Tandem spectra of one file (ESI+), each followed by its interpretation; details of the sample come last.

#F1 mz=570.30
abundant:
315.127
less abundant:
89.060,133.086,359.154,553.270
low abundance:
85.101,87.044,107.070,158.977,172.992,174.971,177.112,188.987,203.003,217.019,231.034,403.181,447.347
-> Fragments with one fitting formula: 133.086 C6H13O3+, 89.060 C4H9O2+. Commonly read as 133.086 (polyethylene glycol unit), 89.060 (polyethylene glycol unit), though other structures fit. Observed at 11.0 min.

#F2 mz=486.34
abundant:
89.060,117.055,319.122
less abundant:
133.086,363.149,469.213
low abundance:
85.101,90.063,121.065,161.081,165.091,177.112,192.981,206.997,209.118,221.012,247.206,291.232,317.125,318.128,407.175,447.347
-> Fragments with one fitting formula: 165.091 C10H13O2+, 133.086 C6H13O3+, 121.065 C8H9O+, 117.055 C5H9O3+, 89.060 C4H9O2+, 85.101 C6H13+. Commonly read as 133.086 (polyethylene glycol unit), 89.060 (polyethylene glycol unit), though other structures fit. Observed at 11.0 min.

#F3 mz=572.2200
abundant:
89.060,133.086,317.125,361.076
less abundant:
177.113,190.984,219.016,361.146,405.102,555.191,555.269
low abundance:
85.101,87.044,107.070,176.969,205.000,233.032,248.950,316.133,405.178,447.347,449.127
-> Fragments with one fitting formula: 133.086 C6H13O3+, 89.060 C4H9O2+. Commonly read as 133.086 (polyethylene glycol unit), 89.060 (polyethylene glycol unit), though other structures fit. Observed at 11.0 min.

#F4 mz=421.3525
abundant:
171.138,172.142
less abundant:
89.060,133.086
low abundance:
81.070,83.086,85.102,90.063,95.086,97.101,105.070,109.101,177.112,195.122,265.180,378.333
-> Fragments with one fitting formula: 171.138 C10H19O2+, 133.086 C6H13O3+, 89.060 C4H9O2+, 85.102 C6H13+. Commonly read as 89.060 (polyethylene glycol unit), though other structures fit. Observed at 11.1 min.

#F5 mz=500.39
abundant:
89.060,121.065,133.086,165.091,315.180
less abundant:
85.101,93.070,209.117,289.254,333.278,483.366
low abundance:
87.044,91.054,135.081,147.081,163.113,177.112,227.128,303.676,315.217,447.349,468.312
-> Fragments with one fitting formula: 165.091 C10H13O2+, 133.086 C6H13O3+, 121.065 C8H9O+, 93.070 C7H9+, 89.060 C4H9O2+, 87.044 C4H7O2+, 85.101 C6H13+. Commonly read as 133.086 (polyethylene glycol unit), 89.060 (polyethylene glycol unit), though other structures fit. Observed at 11.2 min.

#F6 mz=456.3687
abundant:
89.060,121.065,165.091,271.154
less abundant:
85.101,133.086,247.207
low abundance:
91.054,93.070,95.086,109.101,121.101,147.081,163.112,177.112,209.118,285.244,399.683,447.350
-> Fragments with one fitting formula: 133.086 C6H13O3+, 121.065 C8H9O+, 109.101 C8H13+, 93.070 C7H9+, 89.060 C4H9O2+, 85.101 C6H13+. Commonly read as 133.086 (polyethylene glycol unit), 89.060 (polyethylene glycol unit), though other structures fit. Observed at 11.2 min.

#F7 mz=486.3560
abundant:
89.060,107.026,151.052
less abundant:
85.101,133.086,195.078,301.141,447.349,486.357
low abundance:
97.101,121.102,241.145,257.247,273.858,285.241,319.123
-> Fragments with one fitting formula: 133.086 C6H13O3+, 121.102 C9H13+, 97.101 C7H13+, 89.060 C4H9O2+, 85.101 C6H13+. Commonly read as 133.086 (polyethylene glycol unit), 89.060 (polyethylene glycol unit), though other structures fit. Observed at 11.3 min.

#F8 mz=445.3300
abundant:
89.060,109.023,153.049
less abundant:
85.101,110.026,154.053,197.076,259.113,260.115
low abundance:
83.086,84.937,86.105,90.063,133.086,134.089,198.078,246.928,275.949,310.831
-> Fragments with one fitting formula: 133.086 C6H13O3+, 89.060 C4H9O2+, 85.101 C6H13+, 83.086 C6H11+. Commonly read as 89.060 (polyethylene glycol unit), though other structures fit. Observed at 11.4 min.

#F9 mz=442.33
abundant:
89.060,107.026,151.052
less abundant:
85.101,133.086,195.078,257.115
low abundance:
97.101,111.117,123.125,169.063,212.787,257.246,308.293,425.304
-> Fragments with one fitting formula: 133.086 C6H13O3+, 97.101 C7H13+, 89.060 C4H9O2+, 85.101 C6H13+. Commonly read as 133.086 (polyethylene glycol unit), 89.060 (polyethylene glycol unit), though other structures fit. Observed at 11.4 min.

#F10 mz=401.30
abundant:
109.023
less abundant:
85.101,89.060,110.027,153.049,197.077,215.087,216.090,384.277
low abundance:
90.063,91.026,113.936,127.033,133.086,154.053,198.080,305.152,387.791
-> Fragments with one fitting formula: 133.086 C6H13O3+, 89.060 C4H9O2+, 85.101 C6H13+. Commonly read as 89.060 (polyethylene glycol unit), though other structures fit. Observed at 11.4 min.

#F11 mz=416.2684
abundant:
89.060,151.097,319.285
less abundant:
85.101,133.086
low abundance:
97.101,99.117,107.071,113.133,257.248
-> Fragments with one fitting formula: 151.097 C6H15O4+, 133.086 C6H13O3+, 107.071 C4H11O3+, 89.060 C4H9O2+, 85.101 C6H13+. Commonly read as 133.086 (polyethylene glycol unit), 89.060 (polyethylene glycol unit), though other structures fit. Observed at 11.5 min.

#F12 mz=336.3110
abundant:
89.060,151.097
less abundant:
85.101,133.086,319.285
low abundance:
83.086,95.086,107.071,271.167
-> Fragments with one fitting formula: 151.097 C6H15O4+, 133.086 C6H13O3+, 107.071 C4H11O3+, 89.060 C4H9O2+, 85.101 C6H13+. Commonly read as 133.086 (polyethylene glycol unit), 89.060 (polyethylene glycol unit), though other structures fit. Observed at 11.5 min.

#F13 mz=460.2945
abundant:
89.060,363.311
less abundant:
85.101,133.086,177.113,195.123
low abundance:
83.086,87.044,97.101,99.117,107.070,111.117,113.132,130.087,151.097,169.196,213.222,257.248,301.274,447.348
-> Fragments with one fitting formula: 151.097 C6H15O4+, 133.086 C6H13O3+, 107.070 C4H11O3+, 89.060 C4H9O2+, 85.101 C6H13+. Commonly read as 133.086 (polyethylene glycol unit), 89.060 (polyethylene glycol unit), though other structures fit. Observed at 11.6 min.

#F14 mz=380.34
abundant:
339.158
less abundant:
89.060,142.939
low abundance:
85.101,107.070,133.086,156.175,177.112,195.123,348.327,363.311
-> Fragments with one fitting formula: 133.086 C6H13O3+, 89.060 C4H9O2+. Commonly read as 89.060 (polyethylene glycol unit), though other structures fit. Observed at 11.6 min.

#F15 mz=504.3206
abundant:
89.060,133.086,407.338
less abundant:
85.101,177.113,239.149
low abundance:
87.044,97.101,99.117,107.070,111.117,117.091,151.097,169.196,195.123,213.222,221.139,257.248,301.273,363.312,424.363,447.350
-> Fragments with one fitting formula: 151.097 C6H15O4+, 133.086 C6H13O3+, 89.060 C4H9O2+, 85.101 C6H13+. Commonly read as 133.086 (polyethylene glycol unit), 89.060 (polyethylene glycol unit), though other structures fit. Observed at 11.6 min.

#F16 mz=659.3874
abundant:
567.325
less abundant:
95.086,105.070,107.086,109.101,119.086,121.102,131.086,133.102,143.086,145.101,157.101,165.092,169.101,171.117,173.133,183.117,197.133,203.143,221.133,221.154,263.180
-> Fragments with one fitting formula: 173.133 C13H17+, 171.117 C13H15+, 169.101 C13H13+, 165.092 C10H13O2+, 157.101 C12H13+, 145.101 C11H13+, 143.086 C11H11+, 133.102 C10H13+, 131.086 C10H11+, 121.102 C9H13+, 119.086 C9H11+, 109.101 C8H13+, 107.086 C8H11+, 105.070 C8H9+, 95.086 C7H11+. Observed at 11.7 min.

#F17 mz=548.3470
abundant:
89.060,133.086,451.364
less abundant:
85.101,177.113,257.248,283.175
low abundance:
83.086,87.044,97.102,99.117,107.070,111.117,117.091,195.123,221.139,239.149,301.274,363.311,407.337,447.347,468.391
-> Fragments with one fitting formula: 133.086 C6H13O3+, 89.060 C4H9O2+, 85.101 C6H13+. Commonly read as 133.086 (polyethylene glycol unit), 89.060 (polyethylene glycol unit), though other structures fit. Observed at 11.7 min.

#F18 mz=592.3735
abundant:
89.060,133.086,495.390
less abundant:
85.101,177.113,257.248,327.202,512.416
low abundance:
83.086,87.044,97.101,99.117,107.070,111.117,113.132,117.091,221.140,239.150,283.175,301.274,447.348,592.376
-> Fragments with one fitting formula: 133.086 C6H13O3+, 117.091 C6H13O2+, 89.060 C4H9O2+, 85.101 C6H13+. Commonly read as 133.086 (polyethylene glycol unit), 89.060 (polyethylene glycol unit), though other structures fit. Observed at 11.8 min.

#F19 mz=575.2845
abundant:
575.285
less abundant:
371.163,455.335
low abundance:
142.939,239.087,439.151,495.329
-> No confident match or formula. Observed at 11.8 min.

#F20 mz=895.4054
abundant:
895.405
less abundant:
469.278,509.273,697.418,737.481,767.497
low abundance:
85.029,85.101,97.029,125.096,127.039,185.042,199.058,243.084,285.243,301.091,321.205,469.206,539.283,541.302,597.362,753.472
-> Fragments with one fitting formula: 127.039 C6H7O3+, 125.096 C8H13O+, 97.029 C5H5O2+, 85.101 C6H13+, 85.029 C4H5O2+. Observed at 12.0 min.

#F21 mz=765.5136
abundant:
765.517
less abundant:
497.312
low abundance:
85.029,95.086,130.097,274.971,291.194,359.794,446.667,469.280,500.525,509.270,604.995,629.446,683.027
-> Fragments with one fitting formula: 130.097 C5H12N3O+, 95.086 C7H11+, 85.029 C4H5O2+. Observed at 12.2 min.

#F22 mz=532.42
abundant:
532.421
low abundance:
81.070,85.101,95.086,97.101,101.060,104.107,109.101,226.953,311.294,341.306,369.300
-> Fragments with one fitting formula: 109.101 C8H13+, 104.107 C5H14NO+, 101.060 C5H9O2+, 97.101 C7H13+, 95.086 C7H11+, 85.101 C6H13+, 81.070 C6H9+. Commonly read as 104.107 (choline), though other structures fit. Observed at 12.4 min.

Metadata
Species named by the depositors: Pseudonitzschia
MS platform: Q-Exactive
Material: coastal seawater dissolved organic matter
Extract: unfiltered
Setting: coastal seawater site
Data set: Pseudonitzschia Metabolomes
